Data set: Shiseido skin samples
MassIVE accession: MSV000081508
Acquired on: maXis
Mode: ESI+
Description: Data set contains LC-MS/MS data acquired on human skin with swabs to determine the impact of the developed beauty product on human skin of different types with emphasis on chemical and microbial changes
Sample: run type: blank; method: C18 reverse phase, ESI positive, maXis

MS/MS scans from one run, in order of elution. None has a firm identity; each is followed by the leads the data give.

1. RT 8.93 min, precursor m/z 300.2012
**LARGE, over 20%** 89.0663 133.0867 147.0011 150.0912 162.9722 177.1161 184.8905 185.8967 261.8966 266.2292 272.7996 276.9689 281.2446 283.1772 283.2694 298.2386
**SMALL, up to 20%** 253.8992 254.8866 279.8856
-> Composition C12H30NO7+; not identified further. This scan alone may not settle the call. Much of the strong signal is not assigned to this ion.

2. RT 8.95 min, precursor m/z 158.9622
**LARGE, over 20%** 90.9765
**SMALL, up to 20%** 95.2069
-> Probably not a sample metabolite as such: salt cluster ion, C2H2O4Na3+. This scan alone may not settle the call. Confidence 0.93.

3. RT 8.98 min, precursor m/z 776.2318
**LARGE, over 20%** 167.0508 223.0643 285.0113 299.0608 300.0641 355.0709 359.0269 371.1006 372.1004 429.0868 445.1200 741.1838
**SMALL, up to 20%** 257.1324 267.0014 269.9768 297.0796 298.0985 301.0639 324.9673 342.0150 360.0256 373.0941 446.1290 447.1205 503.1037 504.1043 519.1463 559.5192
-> Reads as siloxane background ion. This scan alone may not settle the call. Confidence 0.86.
